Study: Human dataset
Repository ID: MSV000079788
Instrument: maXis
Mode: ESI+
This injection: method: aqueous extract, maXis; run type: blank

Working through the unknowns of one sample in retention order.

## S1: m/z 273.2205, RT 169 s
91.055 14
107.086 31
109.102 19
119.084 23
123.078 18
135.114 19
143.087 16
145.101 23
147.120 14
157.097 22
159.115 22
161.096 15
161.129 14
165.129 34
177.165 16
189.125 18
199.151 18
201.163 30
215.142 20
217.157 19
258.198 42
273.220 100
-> Ion formula C19H29O+; adduct and structure open.

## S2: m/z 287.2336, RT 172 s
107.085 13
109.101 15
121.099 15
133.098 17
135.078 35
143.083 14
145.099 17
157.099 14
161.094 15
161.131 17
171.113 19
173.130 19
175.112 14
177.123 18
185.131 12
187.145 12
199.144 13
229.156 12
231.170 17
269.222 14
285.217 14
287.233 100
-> Mass differences fit H2O to 269.222, C4H8 to 231.170. Low-mass fragments fit 109.101 C8H13+. No confident formula. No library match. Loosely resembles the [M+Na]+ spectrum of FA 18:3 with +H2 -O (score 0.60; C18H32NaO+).

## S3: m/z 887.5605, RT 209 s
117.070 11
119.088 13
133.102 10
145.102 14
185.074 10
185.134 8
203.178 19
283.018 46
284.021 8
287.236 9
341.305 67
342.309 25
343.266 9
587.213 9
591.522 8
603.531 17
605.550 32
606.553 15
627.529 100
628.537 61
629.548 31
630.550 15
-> Tentative composition C47H84O13P+. A better scan would help confirm this.
Fragment ions: 117.070 = C9H9+; 145.102 = C11H13+; 203.178 = C15H23+; 283.018 = C8H12O9P+; 287.236 = C20H31O+; 341.305 = C21H41O3+; 603.531 = C39H71O4+; 605.550 = C39H73O4+; 629.548 = C41H73O4+

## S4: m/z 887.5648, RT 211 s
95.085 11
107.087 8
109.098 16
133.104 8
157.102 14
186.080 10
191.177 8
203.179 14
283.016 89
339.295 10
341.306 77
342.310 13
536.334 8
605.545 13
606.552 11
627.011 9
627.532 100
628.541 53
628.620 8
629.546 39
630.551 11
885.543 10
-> Likely the lipid PI 38:4 (C47H83O13P, [M+H]+).
Fragment ions: 95.085 = C7H11+; 203.179 = C15H23+; 283.016 = C15H8O4P+; 341.306 = C21H41O3+; 627.532 = C41H71O4+; 629.546 = C41H73O4+

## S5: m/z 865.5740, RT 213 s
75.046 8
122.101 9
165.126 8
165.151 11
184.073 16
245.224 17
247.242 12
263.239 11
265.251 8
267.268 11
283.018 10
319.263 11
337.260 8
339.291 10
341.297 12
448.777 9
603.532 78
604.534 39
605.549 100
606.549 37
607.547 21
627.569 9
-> Likely the lipid PI 36:1 (C45H85O13P, [M+H]+).
Fragment ions: 165.126 = C11H17O+; 245.224 = C18H29+; 247.242 = C18H31+; 265.251 = C18H33O+; 267.268 = C18H35O+; 283.018 = C8H12O9P+; 319.263 = C21H35O2+; 337.260 = C17H37O6+; 339.291 = C21H39O3+; 603.532 = C39H71O4+; 605.549 = C39H73O4+; 607.547 = C42H71O2+; 627.569 = C42H75O3+

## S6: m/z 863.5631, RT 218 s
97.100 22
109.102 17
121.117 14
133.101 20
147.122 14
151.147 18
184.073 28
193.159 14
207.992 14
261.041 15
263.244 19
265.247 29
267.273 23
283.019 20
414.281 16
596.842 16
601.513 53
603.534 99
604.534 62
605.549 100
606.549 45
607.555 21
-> Likely formula C45H83O13P ([M+H]+, ion C45H84O13P+).
Fragment ions: 97.100 = C7H13+; 133.101 = C10H13+; 151.147 = C11H19+; 193.159 = C13H21O+; 261.041 = C13H9O6+; 283.019 = C8H12O9P+; 603.534 = C39H71O4+; 605.549 = C39H73O4+

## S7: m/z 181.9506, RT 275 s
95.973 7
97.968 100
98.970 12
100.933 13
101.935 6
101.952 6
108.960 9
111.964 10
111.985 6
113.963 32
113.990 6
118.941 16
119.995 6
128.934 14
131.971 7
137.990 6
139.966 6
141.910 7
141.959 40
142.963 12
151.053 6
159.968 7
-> Reads as inorganic or metal-containing ion.

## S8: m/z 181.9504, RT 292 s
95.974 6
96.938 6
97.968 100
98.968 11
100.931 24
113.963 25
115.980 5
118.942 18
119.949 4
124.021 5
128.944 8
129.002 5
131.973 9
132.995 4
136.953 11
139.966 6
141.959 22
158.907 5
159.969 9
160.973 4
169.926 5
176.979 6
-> Reads as inorganic or metal-containing ion.

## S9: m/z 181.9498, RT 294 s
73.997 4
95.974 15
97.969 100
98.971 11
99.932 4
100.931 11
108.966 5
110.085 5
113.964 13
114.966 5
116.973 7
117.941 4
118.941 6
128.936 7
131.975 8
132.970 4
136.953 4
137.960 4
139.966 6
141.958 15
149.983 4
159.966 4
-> Reads as inorganic or metal-containing ion.

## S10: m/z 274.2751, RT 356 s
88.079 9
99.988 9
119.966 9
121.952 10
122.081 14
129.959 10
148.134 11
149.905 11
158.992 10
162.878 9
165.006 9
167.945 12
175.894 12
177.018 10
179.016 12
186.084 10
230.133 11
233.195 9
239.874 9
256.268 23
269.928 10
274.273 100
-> Ion formula C16H36NO2+; adduct and structure open. A better scan would help confirm this.

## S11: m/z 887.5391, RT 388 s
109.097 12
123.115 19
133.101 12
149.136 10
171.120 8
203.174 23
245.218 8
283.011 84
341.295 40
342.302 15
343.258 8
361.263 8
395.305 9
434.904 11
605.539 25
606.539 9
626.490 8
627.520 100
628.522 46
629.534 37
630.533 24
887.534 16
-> Low-mass fragments fit 133.101 C10H13+. No confident formula. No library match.

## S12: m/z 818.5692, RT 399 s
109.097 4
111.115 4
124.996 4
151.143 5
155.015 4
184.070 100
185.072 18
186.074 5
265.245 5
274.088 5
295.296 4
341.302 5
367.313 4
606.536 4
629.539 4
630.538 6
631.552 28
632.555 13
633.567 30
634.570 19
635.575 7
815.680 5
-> Tentative composition C47H81NO8P+. A better scan would help confirm this.

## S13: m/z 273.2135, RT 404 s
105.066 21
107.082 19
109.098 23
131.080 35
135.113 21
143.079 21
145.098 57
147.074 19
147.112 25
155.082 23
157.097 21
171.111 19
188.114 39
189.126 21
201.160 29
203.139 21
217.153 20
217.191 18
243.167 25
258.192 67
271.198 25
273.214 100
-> No confident formula. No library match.

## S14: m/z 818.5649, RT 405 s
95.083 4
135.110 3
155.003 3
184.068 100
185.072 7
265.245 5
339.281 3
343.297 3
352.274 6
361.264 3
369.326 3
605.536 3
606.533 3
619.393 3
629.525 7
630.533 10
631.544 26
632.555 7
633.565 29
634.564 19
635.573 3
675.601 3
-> Tentative composition C47H81NO8P+. Much of the strong signal is not assigned to this ion.

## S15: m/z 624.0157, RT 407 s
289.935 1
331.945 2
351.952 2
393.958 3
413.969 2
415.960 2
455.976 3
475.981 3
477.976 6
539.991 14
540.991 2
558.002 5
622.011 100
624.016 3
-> Reads as inorganic or metal-containing ion.

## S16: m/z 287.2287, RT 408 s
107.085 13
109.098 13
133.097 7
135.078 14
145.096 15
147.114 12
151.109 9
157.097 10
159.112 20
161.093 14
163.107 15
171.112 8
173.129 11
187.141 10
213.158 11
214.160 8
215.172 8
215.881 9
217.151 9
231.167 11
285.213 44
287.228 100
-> Mass differences fit C4H8 to 231.167. No confident formula. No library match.

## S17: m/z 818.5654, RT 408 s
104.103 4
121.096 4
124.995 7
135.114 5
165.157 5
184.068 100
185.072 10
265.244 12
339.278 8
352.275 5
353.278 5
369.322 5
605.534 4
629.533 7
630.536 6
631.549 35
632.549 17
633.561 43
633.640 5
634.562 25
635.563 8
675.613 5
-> Tentative composition C47H81NO8P+. A better scan would help confirm this.

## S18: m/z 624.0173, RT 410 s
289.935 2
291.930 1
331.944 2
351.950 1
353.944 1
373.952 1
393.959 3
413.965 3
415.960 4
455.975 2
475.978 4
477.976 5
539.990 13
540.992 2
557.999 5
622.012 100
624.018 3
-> Reads as inorganic or metal-containing ion.

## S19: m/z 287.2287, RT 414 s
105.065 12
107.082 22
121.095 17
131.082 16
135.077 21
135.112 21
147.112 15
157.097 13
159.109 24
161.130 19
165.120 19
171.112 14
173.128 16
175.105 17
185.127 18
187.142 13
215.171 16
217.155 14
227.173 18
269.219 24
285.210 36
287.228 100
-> Mass differences fit H2O to 269.219. No confident formula. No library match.

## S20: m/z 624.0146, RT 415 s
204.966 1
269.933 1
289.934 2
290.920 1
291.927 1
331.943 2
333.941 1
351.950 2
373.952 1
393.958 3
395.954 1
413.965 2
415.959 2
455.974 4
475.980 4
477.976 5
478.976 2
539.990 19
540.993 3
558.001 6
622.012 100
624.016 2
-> Reads as inorganic or metal-containing ion.

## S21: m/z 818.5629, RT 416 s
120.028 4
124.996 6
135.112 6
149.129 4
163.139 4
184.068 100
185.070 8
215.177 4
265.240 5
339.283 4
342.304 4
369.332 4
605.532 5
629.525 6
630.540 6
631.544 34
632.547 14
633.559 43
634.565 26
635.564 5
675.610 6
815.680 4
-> Tentative composition C47H81NO8P+. A better scan would help confirm this.

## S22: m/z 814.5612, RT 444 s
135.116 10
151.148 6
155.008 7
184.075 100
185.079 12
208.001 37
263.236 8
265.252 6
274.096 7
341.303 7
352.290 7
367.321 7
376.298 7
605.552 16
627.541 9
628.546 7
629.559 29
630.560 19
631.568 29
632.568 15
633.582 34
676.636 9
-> Tentative composition C44H81NO10P+. A better scan would help confirm this.
Fragment ions: 135.116 = C10H15+; 151.148 = C11H19+; 184.075 = C12H10NO+; 263.236 = C18H31O+; 265.252 = C18H33O+; 341.303 = C21H41O3+; 367.321 = C23H43O3+; 629.559 = C38H78O4P+; 631.568 = C41H75O4+; 633.582 = C41H77O4+
